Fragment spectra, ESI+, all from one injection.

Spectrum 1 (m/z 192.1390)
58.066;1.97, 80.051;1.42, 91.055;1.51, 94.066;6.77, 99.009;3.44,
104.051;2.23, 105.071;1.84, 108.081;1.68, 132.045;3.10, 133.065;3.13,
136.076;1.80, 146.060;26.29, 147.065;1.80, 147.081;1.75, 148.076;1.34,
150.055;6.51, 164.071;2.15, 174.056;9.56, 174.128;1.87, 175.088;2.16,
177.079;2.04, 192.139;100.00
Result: C12H18NO+; most likely C12H17NO as [M+H]+. No structure assigned. RT 2.6 min.

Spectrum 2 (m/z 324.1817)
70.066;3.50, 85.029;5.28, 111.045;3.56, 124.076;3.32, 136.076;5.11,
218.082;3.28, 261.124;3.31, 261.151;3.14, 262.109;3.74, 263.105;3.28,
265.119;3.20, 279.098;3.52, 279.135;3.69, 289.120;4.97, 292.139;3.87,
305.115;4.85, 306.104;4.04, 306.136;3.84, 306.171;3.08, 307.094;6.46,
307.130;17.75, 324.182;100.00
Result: Best ion formula, uncertain: C15H27NNaO5+. This ion alone may not settle the call. RT 2.6 min.

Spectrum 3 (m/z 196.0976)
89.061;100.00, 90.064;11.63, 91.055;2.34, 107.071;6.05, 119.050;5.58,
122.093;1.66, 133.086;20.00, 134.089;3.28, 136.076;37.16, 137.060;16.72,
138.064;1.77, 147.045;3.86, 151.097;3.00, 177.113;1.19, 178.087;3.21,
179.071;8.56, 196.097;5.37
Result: Tentatively Tyrosine methyl ester, COC(=O)C(N)Cc1ccc(O)cc1 (C10H13NO3, [M+H]+). RT 2.6 min.
Peak assignments: 196.097 C10H14NO3+ (precursor); 179.071 C10H11O3+ (NH3 lost); 137.060 C8H9O2+ (C2H5NO lost); 136.076 C8H10NO+ (C2H4O2 lost); 119.050 C8H7O+ (C2H7NO2 lost); 107.071 C4H11O3+ (C6H3N lost); 89.061 C4H9O2+
Possible structures for C10H13NO3 [M+H]+ (probability): Tyrosine methyl ester, COC(=O)C(N)Cc1ccc(O)cc1 (0.59); other (0.41)

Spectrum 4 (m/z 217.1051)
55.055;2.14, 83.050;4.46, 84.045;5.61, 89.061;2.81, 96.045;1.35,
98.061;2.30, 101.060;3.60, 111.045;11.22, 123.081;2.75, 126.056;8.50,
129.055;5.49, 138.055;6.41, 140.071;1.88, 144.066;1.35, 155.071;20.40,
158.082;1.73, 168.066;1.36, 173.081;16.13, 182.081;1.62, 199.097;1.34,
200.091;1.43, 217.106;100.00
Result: Best ion formula, uncertain: C9H14N4NaO+. The call may need more than this one scan. RT 2.6 min.

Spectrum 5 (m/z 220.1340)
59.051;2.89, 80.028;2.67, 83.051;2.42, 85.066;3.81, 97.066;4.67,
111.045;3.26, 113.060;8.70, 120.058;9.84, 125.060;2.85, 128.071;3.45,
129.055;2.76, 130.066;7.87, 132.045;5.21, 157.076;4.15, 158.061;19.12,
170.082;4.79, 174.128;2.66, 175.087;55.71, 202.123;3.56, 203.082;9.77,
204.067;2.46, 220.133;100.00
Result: C13H18NO2+; most likely C13H17NO2 as [M+H]+. No structure assigned. RT 2.7 min.

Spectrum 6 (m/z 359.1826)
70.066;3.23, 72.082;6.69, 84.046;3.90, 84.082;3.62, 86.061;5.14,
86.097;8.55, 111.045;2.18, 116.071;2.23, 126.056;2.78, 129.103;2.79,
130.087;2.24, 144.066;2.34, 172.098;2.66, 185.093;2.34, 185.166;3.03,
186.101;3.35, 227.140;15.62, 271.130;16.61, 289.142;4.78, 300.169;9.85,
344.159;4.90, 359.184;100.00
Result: C16H27N2O7+; most likely C16H26N2O7 as [M+H]+. No structure assigned. RT 2.7 min.
Peak assignments: 359.184 C16H27N2O7+ (precursor); 344.159 C15H24N2O7+•; 300.169 C14H24N2O5+•; 289.142 C12H21N2O6+ (C4H6O lost); 271.130 C12H19N2O5+ (C4H8O2 lost); 227.140 C11H19N2O3+; 185.166 C10H21N2O+; 185.093 C8H13N2O3+; 172.098 C8H14NO3+; 144.066 C6H10NO3+; 130.087 C6H12NO2+; 129.103 C6H13N2O+; 126.056 C6H8NO2+; 116.071 C5H10NO2+; 111.045 C6H7O2+; 86.097 C5H12N+; 86.061 C4H8NO+; 84.082 C5H10N+; 84.046 C4H6NO+; 72.082 C4H10N+; 70.066 C4H8N+

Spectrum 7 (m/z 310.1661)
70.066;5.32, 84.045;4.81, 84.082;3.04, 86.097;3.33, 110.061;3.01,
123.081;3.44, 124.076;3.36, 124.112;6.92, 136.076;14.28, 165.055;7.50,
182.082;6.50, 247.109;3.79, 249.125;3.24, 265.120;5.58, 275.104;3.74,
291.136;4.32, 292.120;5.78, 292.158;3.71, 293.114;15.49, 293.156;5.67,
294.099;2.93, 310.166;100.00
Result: Best ion formula, uncertain: C16H24NO5+. RT 2.7 min.
Peak assignments: 310.166 C16H24NO5+ (precursor); 182.082 C9H12NO3+; 165.055 C9H9O3+; 136.076 C8H10NO+; 124.112 C8H14N+; 124.076 C7H10NO+; 110.061 C6H8NO+; 86.097 C5H12N+; 84.082 C5H10N+; 84.045 C4H6NO+; 70.066 C4H8N+

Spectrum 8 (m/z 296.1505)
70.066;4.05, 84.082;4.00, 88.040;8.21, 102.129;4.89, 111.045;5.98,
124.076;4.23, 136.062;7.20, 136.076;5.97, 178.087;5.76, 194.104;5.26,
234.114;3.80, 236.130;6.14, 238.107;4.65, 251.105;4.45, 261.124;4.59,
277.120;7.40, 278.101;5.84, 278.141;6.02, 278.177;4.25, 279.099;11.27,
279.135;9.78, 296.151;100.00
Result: Best ion formula, uncertain: C15H22NO5+. A better scan would help confirm this. RT 2.7 min.
Peak assignments: 296.151 C15H22NO5+ (precursor); 278.141 C15H20NO4+ (H2O lost); 236.130 C13H18NO3+ (C2H4O2 lost); 234.114 C13H16NO3+ (C2H6O2 lost); 194.104 C7H16NO5+; 178.087 C10H12NO2+; 136.076 C8H10NO+; 136.062 C4H10NO4+; 124.076 C7H10NO+; 111.045 C6H7O2+; 102.129 C6H16N+; 88.040 C3H6NO2+; 84.082 C5H10N+; 70.066 C4H8N+

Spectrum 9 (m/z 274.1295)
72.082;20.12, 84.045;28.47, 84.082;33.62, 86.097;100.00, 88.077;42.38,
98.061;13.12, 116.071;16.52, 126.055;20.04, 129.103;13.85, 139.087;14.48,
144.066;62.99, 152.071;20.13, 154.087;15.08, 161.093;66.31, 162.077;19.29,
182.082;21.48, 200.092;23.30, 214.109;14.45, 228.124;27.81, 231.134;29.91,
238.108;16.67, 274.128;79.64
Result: C12H20NO6+; most likely C12H19NO6 as [M+H]+. No structure assigned. RT 2.7 min.
Peak assignments: 274.128 C12H20NO6+ (precursor); 238.108 C12H16NO4+ (2 H2O lost); 228.124 C11H18NO4+ (CH2O2 lost); 214.109 C10H16NO4+ (C2H4O2 lost); 200.092 C9H14NO4+ (C3H6O2 lost); 182.082 C9H12NO3+ (C3H8O3 lost); 162.077 C6H12NO4+; 154.087 C8H12NO2+; 152.071 C8H10NO2+; 144.066 C6H10NO3+; 126.055 C6H8NO2+; 116.071 C5H10NO2+; 98.061 C5H8NO+; 88.077 C4H10NO+; 86.097 C5H12N+; 84.082 C5H10N+; 84.045 C4H6NO+; 72.082 C4H10N+

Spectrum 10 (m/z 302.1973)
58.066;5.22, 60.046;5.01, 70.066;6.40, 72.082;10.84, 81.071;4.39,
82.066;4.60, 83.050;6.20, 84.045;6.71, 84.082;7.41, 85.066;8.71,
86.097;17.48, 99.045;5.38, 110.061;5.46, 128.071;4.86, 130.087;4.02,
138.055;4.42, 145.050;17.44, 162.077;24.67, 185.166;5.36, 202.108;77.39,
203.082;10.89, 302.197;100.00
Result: C15H28NO5+; most likely C15H27NO5 as [M+H]+. No structure assigned. RT 2.7 min.
Peak assignments: 302.197 C15H28NO5+ (precursor); 202.108 C9H16NO4+; 162.077 C6H12NO4+; 145.050 C6H9O4+; 138.055 C7H8NO2+; 130.087 C6H12NO2+; 128.071 C6H10NO2+; 110.061 C6H8NO+; 99.045 C5H7O2+; 86.097 C5H12N+; 85.066 C5H9O+; 84.082 C5H10N+; 84.045 C4H6NO+; 83.050 C5H7O+; 82.066 C5H8N+; 81.071 C6H9+; 72.082 C4H10N+; 70.066 C4H8N+; 60.046 C2H6NO+; 58.066 C3H8N+
Possible structures for C15H27NO5 [M+H]+ (probability): CC1(C)CC(O)CC(C)(C)N1CCOC(=O)CCC(=O)O (0.30); CC1(C)CC(O)CC(C)(C)N1CCOC(=O)CCOC=O (0.30); other (0.40)

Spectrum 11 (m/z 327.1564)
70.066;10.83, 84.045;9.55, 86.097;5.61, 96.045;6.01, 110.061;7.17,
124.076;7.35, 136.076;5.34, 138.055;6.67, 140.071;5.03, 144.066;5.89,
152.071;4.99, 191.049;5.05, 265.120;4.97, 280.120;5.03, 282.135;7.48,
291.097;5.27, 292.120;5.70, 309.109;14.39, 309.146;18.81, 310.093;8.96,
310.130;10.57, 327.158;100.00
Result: C15H23N2O6+; most likely C15H22N2O6 as [M+H]+. No structure assigned. RT 2.7 min.
Peak assignments: 327.158 C15H23N2O6+ (precursor); 310.130 C15H20NO6+ (NH3 lost); 309.146 C15H21N2O5+ (H2O lost); 292.120 C15H18NO5+ (H2O + NH3 lost); 282.135 C14H20NO5+ (CH3NO lost); 280.120 C14H18NO5+ (CH5NO lost); 265.120 C13H17N2O4+ (C2H6O2 lost); 152.071 C8H10NO2+; 144.066 C6H10NO3+; 140.071 C7H10NO2+; 138.055 C7H8NO2+; 136.076 C8H10NO+; 124.076 C7H10NO+; 110.061 C6H8NO+; 96.045 C5H6NO+; 86.097 C5H12N+; 84.045 C4H6NO+; 70.066 C4H8N+

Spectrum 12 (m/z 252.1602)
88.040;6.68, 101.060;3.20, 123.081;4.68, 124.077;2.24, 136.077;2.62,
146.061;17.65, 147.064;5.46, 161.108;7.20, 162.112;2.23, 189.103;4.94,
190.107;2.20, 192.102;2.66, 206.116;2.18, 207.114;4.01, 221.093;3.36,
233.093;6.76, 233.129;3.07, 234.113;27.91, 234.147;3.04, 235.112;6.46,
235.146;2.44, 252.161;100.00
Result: Best ion formula, uncertain: C14H22NO3+. A better scan would help confirm this. RT 2.7 min.

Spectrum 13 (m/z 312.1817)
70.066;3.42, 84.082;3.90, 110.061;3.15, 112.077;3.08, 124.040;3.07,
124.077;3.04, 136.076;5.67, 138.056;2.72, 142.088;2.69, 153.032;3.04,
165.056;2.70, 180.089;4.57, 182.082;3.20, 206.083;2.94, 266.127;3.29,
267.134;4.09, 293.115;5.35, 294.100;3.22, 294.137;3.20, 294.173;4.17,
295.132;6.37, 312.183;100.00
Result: Best ion formula, uncertain: C16H26NO5+. RT 2.7 min.
Peak assignments: 312.183 C16H26NO5+ (precursor); 294.173 C16H24NO4+ (H2O lost); 182.082 C9H12NO3+; 165.056 C9H9O3+; 142.088 C7H12NO2+; 138.056 C7H8NO2+; 136.076 C8H10NO+; 124.077 C7H10NO+; 124.040 C6H6NO2+; 112.077 C6H10NO+; 110.061 C6H8NO+; 84.082 C5H10N+; 70.066 C4H8N+

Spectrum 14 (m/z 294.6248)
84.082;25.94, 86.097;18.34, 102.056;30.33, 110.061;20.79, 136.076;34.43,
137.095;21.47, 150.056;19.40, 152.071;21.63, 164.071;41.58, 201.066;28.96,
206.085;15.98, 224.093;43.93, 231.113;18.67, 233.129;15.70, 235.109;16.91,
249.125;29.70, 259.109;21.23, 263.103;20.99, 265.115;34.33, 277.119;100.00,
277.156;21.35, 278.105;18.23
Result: Small ions: 86.097 C5H12N+, 84.082 C5H10N+. No formula scored well. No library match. RT 2.7 min.

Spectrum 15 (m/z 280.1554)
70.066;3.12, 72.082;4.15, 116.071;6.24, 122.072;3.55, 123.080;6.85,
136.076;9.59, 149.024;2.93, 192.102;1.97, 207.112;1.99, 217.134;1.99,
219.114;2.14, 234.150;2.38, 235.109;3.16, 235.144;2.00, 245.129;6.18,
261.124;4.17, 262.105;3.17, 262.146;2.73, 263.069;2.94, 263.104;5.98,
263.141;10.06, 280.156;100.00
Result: The ion is C15H22NO4+. RT 2.7 min.

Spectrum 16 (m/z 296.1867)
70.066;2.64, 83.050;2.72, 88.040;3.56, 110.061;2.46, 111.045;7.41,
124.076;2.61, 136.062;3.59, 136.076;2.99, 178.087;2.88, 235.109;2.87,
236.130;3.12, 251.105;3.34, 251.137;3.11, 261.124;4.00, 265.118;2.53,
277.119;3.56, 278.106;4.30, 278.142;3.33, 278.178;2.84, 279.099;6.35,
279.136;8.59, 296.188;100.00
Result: The ion is C16H26NO4+. A better scan would help confirm this. RT 2.7 min.

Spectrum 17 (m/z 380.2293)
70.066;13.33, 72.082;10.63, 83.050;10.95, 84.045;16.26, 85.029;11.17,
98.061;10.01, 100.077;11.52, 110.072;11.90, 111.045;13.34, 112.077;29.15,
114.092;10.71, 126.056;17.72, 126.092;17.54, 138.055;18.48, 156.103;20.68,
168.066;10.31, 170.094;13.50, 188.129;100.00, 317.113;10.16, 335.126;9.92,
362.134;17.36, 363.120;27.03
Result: Ranked ion formulas (unconfirmed): C17H34NO8+ 0.60. If C17H34NO8+: fragments: 188.129 C9H18NO3+, 168.066 C8H10NO3+, 156.103 C8H14NO2+, 111.045 C6H7O2+, 85.029 C4H5O2+, 83.050 C5H7O+. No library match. RT 2.7 min.

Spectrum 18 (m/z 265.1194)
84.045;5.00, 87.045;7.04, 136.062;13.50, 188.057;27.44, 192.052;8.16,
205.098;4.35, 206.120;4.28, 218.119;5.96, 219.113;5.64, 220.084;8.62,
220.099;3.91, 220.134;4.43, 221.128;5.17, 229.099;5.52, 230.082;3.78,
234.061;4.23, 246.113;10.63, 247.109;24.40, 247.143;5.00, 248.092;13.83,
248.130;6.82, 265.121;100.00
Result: C13H17N2O4+; most likely C13H16N2O4 as [M+H]+. No structure assigned. RT 2.7 min.
Peak assignments: 265.121 C13H17N2O4+ (precursor); 248.092 C13H14NO4+ (NH3 lost); 247.109 C13H15N2O3+ (H2O lost); 230.082 C13H12NO3+ (H2O + NH3 lost); 229.099 C13H13N2O2+ (2 H2O lost); 221.128 C12H17N2O2+ (CO2 lost); 220.099 C12H14NO3+ (CH3NO lost); 219.113 C12H15N2O2+ (CH2O2 lost); 206.120 C12H16NO2+ (CHNO2 lost); 205.098 C11H13N2O2+ (C2H4O2 lost); 87.045 C4H7O2+; 84.045 C4H6NO+

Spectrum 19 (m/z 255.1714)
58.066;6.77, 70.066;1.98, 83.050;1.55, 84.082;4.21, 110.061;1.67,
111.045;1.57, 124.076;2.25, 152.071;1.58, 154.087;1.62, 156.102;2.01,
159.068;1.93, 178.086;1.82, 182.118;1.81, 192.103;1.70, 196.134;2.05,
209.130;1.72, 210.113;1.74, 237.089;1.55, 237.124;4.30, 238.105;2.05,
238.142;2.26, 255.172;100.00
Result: Best ion formula, uncertain: C13H23N2O3+. RT 2.7 min.
Peak assignments: 255.172 C13H23N2O3+ (precursor); 210.113 C11H16NO3+ (C2H7N lost); 209.130 C11H17N2O2+ (C2H6O lost); 196.134 C11H18NO2+ (C2H5NO lost); 192.103 C11H14NO2+ (C2H9NO lost); 182.118 C10H16NO2+ (C3H7NO lost); 178.086 C10H12NO2+ (C3H11NO lost); 159.068 C10H9NO+•; 156.102 C8H14NO2+ (C5H9NO lost); 154.087 C8H12NO2+; 152.071 C8H10NO2+; 124.076 C7H10NO+; 111.045 C6H7O2+; 110.061 C6H8NO+; 84.082 C5H10N+; 83.050 C5H7O+; 70.066 C4H8N+; 58.066 C3H8N+

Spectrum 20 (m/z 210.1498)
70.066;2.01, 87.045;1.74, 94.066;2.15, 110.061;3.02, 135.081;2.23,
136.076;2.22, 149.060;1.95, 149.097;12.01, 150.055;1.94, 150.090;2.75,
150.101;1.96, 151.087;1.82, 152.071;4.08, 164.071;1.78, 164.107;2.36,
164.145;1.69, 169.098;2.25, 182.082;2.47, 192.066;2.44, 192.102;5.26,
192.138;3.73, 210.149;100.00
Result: C12H20NO2+; most likely C12H19NO2 as [M+H]+. No structure assigned. RT 2.8 min.
Peak assignments: 210.149 C12H20NO2+ (precursor); 192.138 C12H18NO+ (H2O lost); 164.145 C11H18N+ (CH2O2 lost); 164.107 C10H14NO+ (C2H6O lost); 152.071 C8H10NO2+ (C4H10 lost); 149.097 C10H13O+ (C2H7NO lost); 136.076 C8H10NO+ (C4H10O lost); 135.081 C9H11O+ (C3H9NO lost); 110.061 C6H8NO+; 94.066 C6H8N+; 87.045 C4H7O2+; 70.066 C4H8N+

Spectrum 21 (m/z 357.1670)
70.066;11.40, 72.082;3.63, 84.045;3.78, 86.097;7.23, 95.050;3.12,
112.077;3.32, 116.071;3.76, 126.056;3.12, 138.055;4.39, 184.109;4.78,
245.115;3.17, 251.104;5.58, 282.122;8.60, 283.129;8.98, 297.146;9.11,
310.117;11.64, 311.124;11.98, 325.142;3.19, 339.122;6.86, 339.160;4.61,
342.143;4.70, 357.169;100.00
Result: Best ion formula, uncertain: C16H25N2O7+. RT 2.8 min.
Peak assignments: 357.169 C16H25N2O7+ (precursor); 342.143 C15H22N2O7+•; 325.142 C15H21N2O6+ (CH4O lost); 311.124 C14H19N2O6+ (C2H6O lost); 310.117 C14H18N2O6+•; 297.146 C14H21N2O5+ (C2H4O2 lost); 283.129 C13H19N2O5+ (C3H6O2 lost); 282.122 C13H18N2O5+•; 251.104 C12H15N2O4+; 245.115 C10H17N2O5+; 138.055 C7H8NO2+; 126.056 C6H8NO2+; 116.071 C5H10NO2+; 112.077 C6H10NO+; 95.050 C6H7O+; 86.097 C5H12N+; 84.045 C4H6NO+; 72.082 C4H10N+; 70.066 C4H8N+

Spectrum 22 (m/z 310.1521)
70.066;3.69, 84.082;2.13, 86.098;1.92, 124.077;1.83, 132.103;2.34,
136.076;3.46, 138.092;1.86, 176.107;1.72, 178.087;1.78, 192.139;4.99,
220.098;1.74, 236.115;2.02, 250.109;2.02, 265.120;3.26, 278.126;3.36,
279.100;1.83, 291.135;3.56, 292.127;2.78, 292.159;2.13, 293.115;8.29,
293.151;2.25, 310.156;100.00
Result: Neutral losses: CH4O to 278.126. Small ions: 86.098 C5H12N+, 84.082 C5H10N+, 70.066 C4H8N+. No formula scored well. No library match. RT 2.8 min.

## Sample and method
Listed for the study as a whole: Synechococcus, environmental samples
Mass spectrometer: Q Exactive
Method: Pos mode, MS2
Dataset: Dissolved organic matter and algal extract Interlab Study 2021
Tags: Marine water, Phytoplankton
